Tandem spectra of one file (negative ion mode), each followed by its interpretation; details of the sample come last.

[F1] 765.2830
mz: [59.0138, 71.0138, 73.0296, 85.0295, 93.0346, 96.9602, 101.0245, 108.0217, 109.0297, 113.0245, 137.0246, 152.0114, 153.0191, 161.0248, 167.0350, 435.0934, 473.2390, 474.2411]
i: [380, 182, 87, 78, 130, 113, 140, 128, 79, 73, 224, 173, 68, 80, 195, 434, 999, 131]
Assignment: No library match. No confident formula. Small ions: 113.0245 C5H5O3-, 109.0297 C6H5O2-, 101.0245 C4H5O3-, 93.0346 C6H5O-, 85.0295 C4H5O2-, 73.0296 C3H5O2-, 71.0138 C3H3O2-, 59.0138 C2H3O2-. Energy setting: 27.5.

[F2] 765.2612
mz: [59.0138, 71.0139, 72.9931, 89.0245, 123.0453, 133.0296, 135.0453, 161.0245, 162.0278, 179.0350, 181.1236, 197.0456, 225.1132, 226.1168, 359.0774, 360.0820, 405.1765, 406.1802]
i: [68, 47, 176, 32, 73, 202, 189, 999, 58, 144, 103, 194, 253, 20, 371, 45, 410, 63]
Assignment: Ion formula probably C36H45O18-. Energy setting: 27.5.
Fragment ions: 59.0138 C2H3O2-; 71.0139 C3H3O2-; 72.9931 C2HO3-; 123.0453 C7H7O2-; 133.0296 C8H5O2-; 135.0453 C8H7O2-; 161.0245 C9H5O3-; 179.0350 C9H7O4-; 181.1236 C11H17O2-; 197.0456 C9H9O5-; 225.1132 C12H17O4-; 359.0774 C18H15O8-; 405.1765 C18H29O10-

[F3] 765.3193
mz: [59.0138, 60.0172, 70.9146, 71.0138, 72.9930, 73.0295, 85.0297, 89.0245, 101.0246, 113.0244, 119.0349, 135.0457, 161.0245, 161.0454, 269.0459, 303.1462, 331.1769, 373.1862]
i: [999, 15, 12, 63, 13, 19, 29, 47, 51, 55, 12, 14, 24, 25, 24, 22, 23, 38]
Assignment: Likely formula C33H52O17 ([M+HCOO]-, ion C34H53O19-). Energy setting: 27.5.
Fragment ions: 59.0138 C2H3O2-; 71.0138 C3H3O2-; 89.0245 C3H5O3-; 101.0246 C4H5O3-; 113.0244 C5H5O3-

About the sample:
Species named by the depositors: Perilla frutescens
MS platform: Q Exactive
Dataset: Reference metabolome of Perilla frutescens, several tissues, redundant spectra removed
